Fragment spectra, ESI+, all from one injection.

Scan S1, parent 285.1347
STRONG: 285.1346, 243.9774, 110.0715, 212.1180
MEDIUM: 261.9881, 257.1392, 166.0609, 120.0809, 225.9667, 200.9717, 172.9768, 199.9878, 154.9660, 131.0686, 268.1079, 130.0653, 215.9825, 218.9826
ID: Ion formula C15H17N4O2+; adduct and structure open. This scan alone may not settle the call. Retention time: 1.1 min.

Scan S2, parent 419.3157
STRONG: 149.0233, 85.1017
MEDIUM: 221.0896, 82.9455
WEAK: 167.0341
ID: C26H43O4+; most likely C26H42O4 as [M+H]+. No structure assigned. Likely class: Benzene and substituted derivatives. (p = 0.98). Retention time: 1.1 min.
Candidates for C26H42O4 [M+H]+, with the chance of each: Diisononyl phthalate, CC(C)CCCCCCOC(=O)c1ccccc1C(=O)OCCCCCCC(C)C: 30% | Bis(3,5,5-trimethylhexyl) phthalate, CC(CCOC(=O)c1ccccc1C(=O)OCCC(C)CC(C)(C)C)CC(C)(C)C: 6% | Dinonyl phthalate, CCCCCCCCCOC(=O)c1ccccc1C(=O)OCCCCCCCCC: 5% | not listed: 59%
Peak formulas, by exact mass: 85.1017 C6H13+ | 149.0233 C8H5O3+

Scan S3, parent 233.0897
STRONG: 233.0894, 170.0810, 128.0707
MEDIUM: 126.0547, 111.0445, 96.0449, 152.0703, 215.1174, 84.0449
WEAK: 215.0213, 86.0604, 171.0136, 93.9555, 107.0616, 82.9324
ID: Ion formula probably C10H14N2NaO3+. Another ion of the same compound would help confirm this. (p = 0.73). Retention time: 1.1 min.
Peak formulas, by exact mass: 84.0449 C4H6NO+ | 86.0604 C4H8NO+ | 96.0449 C5H6NO+ | 111.0445 C6H7O2+ | 126.0547 C6H8NO2+ | 128.0707 C6H10NO2+ | 152.0703 C8H10NO2+ | 170.0810 C8H12NO3+ | 233.0894 precursor

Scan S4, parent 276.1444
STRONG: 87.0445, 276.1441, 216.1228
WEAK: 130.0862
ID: [M+H]+ of C12H21NO6, probably 2-[bis(2-acetyloxyethyl)amino]ethyl acetate, CC(=O)OCCN(CCOC(C)=O)CCOC(C)=O. Likely class: Carboxylic acids and derivatives. (p = 0.76). Retention time: 1.1 min.
Candidates for C12H21NO6 [M+H]+, with the chance of each: 2-[bis(2-acetyloxyethyl)amino]ethyl acetate, CC(=O)OCCN(CCOC(C)=O)CCOC(C)=O: 76% | not listed: 24%
Peak formulas, by exact mass: 87.0445 C4H7O2+ | 216.1228 C10H18NO4+ | 276.1441 precursor

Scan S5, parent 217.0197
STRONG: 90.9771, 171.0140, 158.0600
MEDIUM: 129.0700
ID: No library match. Candidate ion formulas, none certain: C7H10N2O2PS+ 0.10. Neutral losses: CH2O2 to 171.0140. Retention time: 1.1 min.

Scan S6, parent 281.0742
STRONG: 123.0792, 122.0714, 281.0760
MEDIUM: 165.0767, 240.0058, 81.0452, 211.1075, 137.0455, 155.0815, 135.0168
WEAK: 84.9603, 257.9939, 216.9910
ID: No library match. Formula: undetermined. Small ions: 155.0815 C7H11N2O2+, 122.0714 C6H8N3+, 81.0452 C4H5N2+. Retention time: 1.2 min.

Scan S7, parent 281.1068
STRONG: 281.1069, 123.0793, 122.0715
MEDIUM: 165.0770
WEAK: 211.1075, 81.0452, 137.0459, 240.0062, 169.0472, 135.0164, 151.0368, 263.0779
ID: Tentatively Cc1ncc(Cn2c(C)c(CCO)sc2=O)c(N)n1 (C12H16N4O2S, [M+H]+). (p = 0.64). Retention time: 1.2 min.
Candidates for C12H16N4O2S [M+H]+, with the chance of each: Cc1ncc(Cn2c(C)c(CCO)sc2=O)c(N)n1: 64% | not listed: 36%
Peak formulas, by exact mass: 81.0452 C4H5N2+ | 122.0715 C6H8N3+ | 123.0793 C6H9N3+• | 137.0459 C5H5N4O+ | 165.0770 C7H9N4O+ | 281.1069 precursor

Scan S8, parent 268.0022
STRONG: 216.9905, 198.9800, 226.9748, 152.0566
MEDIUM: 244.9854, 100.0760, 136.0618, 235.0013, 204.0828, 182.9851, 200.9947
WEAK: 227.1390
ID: Ion formula probably C11H7ClNO5+. Retention time: 1.2 min.

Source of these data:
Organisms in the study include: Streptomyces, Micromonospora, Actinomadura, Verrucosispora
Mass spectrometer: Q Exactive
Method: Q Exactive, C18, positive mode
Medium: medium A1
Time: 7 days
Strain: PTE-021
Extract: ethyl acetate
Material: bacterial culture crude extract
Title: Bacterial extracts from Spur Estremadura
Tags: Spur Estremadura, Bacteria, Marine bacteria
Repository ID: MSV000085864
